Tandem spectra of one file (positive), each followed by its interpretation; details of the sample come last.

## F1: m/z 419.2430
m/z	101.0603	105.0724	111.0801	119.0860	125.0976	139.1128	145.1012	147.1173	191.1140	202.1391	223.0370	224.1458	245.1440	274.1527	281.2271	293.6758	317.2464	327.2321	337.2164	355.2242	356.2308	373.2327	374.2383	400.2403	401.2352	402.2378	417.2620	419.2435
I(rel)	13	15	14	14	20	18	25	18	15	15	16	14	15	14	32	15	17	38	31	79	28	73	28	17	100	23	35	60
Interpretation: The ion is C24H35O6+. A better scan would help confirm this. Retention 5.3 min.

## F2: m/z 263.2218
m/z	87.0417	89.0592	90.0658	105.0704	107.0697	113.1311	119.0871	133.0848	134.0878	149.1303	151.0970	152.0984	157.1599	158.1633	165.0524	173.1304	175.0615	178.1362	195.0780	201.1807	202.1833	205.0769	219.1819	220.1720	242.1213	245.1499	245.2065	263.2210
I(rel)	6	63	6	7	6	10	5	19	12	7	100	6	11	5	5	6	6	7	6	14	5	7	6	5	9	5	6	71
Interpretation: Ion C14H31O4+, likely [M+H]+ of C14H30O4; structure open. A better scan would help confirm this. Estimated probability 0.89. Retention 5.4 min.
Annotated peaks: 263.2210 = precursor | 151.0970 = C6H15O4+ (loss of C8H16) | 107.0697 = C4H11O3+ (loss of C10H20O) | 105.0704 = C8H9+ (loss of C6H22O4)
Ranked candidates for C14H30O4 [M+H]+: 2-[2-(2-octoxyethoxy)ethoxy]ethanol, CCCCCCCCOCCOCCOCCO: 31% | 2-[2-[2-(2-ethylhexoxy)ethoxy]ethoxy]ethanol, CCCCC(CC)COCCOCCOCCO: 3% | not listed: 66%

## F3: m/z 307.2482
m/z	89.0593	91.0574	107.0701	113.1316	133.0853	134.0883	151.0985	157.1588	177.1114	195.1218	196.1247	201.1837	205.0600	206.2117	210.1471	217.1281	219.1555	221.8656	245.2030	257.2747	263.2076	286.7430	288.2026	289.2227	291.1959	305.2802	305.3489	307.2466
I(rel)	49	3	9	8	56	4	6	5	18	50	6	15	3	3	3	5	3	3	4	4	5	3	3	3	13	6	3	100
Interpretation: [M+H]+ of C16H34O5; best candidate, uncertain: CCCCCCCCOCCOCCOCCOCCO. Estimated probability 0.55. Retention 5.5 min.
Annotated peaks: 307.2466 = precursor | 201.1837 = C12H25O2+ (loss of C4H10O3) | 195.1218 = C8H19O5+ (loss of C8H16) | 177.1114 = C8H17O4+ (loss of C8H18O) | 157.1588 = C10H21O+ (loss of C6H14O4) | 133.0853 = C6H13O3+ (loss of C10H22O2) | 113.1316 = C8H17+ (loss of C8H18O5) | 107.0701 = C4H11O3+ | 89.0593 = C4H9O2+
Ranked candidates for C16H34O5 [M+H]+: CCCCCCCCOCCOCCOCCOCCO: 55% | not listed: 45%

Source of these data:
Listed for the study as a whole: Homo sapiens, environmental samples
MS platform: maXis
Preparation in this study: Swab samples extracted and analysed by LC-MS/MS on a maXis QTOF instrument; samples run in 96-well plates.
Run details: material: house floor surface
Study: Amazon skin and environmental samples
Tags: Amazon, skin, environment
